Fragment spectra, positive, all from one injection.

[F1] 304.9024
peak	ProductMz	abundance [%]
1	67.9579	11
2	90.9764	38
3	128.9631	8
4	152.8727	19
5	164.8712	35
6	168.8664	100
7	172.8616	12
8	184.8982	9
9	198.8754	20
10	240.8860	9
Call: Likely inorganic or metal-containing ion. Estimated probability 0.80.

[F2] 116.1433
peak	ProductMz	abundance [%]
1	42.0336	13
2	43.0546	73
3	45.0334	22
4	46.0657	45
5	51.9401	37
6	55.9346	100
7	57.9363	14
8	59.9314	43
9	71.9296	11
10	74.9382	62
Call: Ion C7H18N+, likely [M+H]+ of C7H17N; structure open. Some main peaks are unassigned, so the spectrum may be mixed.

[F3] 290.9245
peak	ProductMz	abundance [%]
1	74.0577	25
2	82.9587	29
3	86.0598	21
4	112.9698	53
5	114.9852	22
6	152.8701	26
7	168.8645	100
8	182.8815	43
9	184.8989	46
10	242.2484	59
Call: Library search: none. Formula: undetermined. Small ions: 86.0598 C4H8NO+.

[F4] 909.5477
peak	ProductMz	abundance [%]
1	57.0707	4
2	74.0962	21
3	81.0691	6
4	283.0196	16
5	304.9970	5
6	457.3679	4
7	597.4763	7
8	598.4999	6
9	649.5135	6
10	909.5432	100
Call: Best ion formula, uncertain: C47H83NaO13P+. This spectrum alone may not be enough to confirm it.

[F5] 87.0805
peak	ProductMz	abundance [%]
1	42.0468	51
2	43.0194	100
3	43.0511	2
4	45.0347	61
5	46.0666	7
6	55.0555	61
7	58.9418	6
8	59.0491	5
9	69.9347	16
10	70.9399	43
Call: Composition C5H11O+; not identified further. A better scan would help confirm this.

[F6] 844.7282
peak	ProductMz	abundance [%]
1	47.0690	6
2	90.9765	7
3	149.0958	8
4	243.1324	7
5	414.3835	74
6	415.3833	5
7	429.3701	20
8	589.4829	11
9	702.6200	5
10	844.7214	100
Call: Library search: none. Formula: undetermined. Small ions: 149.0958 C10H13O+.

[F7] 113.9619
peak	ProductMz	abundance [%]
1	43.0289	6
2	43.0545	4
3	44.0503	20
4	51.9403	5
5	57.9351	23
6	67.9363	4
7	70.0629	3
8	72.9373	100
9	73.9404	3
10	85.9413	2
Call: Likely inorganic or metal-containing ion. Estimated probability 0.80.

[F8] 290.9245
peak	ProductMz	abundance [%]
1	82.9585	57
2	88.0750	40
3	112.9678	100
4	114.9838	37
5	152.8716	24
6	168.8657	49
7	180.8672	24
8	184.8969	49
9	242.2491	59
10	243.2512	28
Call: Likely inorganic or metal-containing ion. Estimated probability 0.80.

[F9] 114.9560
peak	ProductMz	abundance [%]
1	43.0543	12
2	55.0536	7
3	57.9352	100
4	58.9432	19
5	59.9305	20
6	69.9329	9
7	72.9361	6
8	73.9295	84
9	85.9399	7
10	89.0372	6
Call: Likely inorganic or metal-containing ion. Estimated probability 0.80.

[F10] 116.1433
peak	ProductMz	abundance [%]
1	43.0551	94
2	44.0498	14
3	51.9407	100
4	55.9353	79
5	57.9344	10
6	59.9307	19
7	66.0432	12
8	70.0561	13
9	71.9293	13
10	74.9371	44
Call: Best ion formula, uncertain: C7H18N+. This spectrum alone may not be enough to confirm it. Some main peaks are unassigned, so the spectrum may be mixed.

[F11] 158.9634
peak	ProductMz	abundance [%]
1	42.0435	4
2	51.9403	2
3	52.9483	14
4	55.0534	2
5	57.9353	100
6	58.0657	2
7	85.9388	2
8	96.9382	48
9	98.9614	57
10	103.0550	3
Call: Likely inorganic or metal-containing ion. Estimated probability 0.80.

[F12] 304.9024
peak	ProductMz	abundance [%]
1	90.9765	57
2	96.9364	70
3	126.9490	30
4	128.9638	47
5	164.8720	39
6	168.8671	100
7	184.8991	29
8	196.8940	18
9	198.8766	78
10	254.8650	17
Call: Likely inorganic or metal-containing ion. Estimated probability 0.80.

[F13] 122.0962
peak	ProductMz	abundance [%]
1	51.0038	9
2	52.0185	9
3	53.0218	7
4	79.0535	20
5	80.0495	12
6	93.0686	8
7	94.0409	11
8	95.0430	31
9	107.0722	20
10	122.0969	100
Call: Ion C8H12N+, likely [M+H]+ of C8H11N; structure open.

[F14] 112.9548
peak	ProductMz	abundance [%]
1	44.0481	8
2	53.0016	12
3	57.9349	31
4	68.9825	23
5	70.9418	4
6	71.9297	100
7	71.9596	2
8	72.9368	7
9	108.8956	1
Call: Likely inorganic or metal-containing ion. Estimated probability 0.80.

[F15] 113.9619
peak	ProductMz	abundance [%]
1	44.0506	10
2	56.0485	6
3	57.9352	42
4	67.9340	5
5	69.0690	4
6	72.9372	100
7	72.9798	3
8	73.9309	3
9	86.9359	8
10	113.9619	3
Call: Likely inorganic or metal-containing ion. Estimated probability 0.80.

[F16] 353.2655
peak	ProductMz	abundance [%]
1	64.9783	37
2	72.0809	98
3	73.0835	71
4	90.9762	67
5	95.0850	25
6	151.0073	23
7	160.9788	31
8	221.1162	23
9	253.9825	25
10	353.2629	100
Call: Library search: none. Formula: undetermined. Small ions: 95.0850 C7H11+, 72.0809 C4H10N+.

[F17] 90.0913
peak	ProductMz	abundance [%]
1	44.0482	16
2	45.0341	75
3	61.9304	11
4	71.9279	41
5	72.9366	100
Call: Best ion formula, uncertain: C4H12NO+. This spectrum alone may not be enough to confirm it. Some main peaks are unassigned, so the spectrum may be mixed.

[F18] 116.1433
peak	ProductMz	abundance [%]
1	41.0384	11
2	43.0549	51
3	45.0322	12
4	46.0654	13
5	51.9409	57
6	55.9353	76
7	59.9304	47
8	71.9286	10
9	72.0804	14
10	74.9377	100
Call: Ion C7H18N+, likely [M+H]+ of C7H17N; structure open. Some main peaks are unassigned, so the spectrum may be mixed.

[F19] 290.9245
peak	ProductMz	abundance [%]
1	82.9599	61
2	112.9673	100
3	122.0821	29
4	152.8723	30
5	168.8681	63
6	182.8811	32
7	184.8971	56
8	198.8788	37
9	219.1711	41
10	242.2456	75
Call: Likely inorganic or metal-containing ion. Estimated probability 0.65.

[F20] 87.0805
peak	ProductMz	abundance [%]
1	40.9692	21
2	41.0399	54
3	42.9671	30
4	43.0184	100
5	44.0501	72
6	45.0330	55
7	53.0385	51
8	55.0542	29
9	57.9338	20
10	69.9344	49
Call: Best ion formula, uncertain: C5H11O+. This spectrum alone may not be enough to confirm it.

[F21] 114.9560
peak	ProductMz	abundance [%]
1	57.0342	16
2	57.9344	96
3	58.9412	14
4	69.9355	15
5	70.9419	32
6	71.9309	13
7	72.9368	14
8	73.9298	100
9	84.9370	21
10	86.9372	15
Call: Likely inorganic or metal-containing ion. Estimated probability 0.80.

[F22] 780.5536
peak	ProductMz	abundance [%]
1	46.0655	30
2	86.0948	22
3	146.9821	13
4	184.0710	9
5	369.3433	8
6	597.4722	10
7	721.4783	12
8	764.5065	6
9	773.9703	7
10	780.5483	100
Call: Likely the lipid PC 36:4;O (C44H80NO9P, [M+H-H2O]+).

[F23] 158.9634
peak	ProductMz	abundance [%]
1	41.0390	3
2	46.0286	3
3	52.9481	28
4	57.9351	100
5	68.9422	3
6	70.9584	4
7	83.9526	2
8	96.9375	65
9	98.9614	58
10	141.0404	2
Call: Likely inorganic or metal-containing ion. Estimated probability 0.80.

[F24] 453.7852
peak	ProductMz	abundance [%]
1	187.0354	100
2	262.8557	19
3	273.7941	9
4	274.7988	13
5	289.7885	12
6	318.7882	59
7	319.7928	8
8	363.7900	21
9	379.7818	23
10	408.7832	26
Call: Likely inorganic or metal-containing ion. Estimated probability 0.80.

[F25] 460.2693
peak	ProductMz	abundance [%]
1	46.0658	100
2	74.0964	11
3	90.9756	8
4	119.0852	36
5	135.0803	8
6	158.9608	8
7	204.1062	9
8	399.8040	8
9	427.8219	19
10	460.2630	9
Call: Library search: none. Formula: undetermined. Small ions: 135.0803 C9H11O+, 119.0852 C9H11+, 74.0964 C4H12N+.

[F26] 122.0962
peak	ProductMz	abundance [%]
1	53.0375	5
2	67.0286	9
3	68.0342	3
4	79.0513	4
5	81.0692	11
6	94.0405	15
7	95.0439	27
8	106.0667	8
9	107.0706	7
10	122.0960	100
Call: Best ion formula, uncertain: C8H12N+. This spectrum alone may not be enough to confirm it.

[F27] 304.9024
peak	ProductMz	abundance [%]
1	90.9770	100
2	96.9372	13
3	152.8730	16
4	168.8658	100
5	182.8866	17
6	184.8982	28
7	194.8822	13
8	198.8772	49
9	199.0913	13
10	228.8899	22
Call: Likely inorganic or metal-containing ion. Estimated probability 0.80.

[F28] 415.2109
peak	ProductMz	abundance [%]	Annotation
1	64.9776	12
2	89.0591	8
3	90.9753	8
4	119.0852	100	C9H11+
5	120.0896	14
6	129.0531	8
7	135.0785	12
8	151.0761	7	C9H11O2+
9	209.8703	10
10	279.8008	9
Call: Best ion formula, uncertain: C24H31O6+. Estimated probability 0.80.
Candidates for C24H30O6 [M+H]+, with the chance of each: Austinoneol, C=C1C2(C)CC3=C(C)C4(C=CC(=O)OC4(C)C)CCC3(C)C1(C(=O)OC)C(=O)C2O 10%; not listed 90%

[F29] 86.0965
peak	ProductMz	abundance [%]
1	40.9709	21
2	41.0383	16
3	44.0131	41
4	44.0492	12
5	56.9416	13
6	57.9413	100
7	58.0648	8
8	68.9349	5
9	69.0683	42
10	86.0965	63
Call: Ion C5H12N+, likely [M+H]+ of C5H11N; structure open.

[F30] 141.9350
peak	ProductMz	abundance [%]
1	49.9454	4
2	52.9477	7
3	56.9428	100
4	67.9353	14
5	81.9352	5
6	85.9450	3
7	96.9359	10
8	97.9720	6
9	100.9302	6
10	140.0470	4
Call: Likely inorganic or metal-containing ion. Estimated probability 0.80.

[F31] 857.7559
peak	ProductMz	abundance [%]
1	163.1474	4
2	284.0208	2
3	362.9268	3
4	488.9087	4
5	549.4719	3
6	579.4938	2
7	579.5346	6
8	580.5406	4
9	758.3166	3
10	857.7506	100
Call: Best ion formula, uncertain: C53H102NaO6+.

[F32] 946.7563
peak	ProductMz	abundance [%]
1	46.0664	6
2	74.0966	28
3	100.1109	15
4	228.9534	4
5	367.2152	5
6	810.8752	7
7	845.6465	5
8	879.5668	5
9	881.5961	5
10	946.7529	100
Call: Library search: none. Formula: undetermined. Small ions: 74.0966 C4H12N+.

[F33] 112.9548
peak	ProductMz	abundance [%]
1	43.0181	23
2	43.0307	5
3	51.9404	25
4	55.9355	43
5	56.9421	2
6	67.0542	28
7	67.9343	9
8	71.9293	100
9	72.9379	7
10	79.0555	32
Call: Likely inorganic or metal-containing ion. Estimated probability 0.65.

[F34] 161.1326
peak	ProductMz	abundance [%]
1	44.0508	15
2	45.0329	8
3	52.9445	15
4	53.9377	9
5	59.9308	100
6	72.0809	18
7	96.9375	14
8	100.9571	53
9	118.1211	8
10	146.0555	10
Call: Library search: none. Formula: undetermined.

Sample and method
Source: Homo sapiens
MS platform: 6545 Q-TOF LC/MS
Title: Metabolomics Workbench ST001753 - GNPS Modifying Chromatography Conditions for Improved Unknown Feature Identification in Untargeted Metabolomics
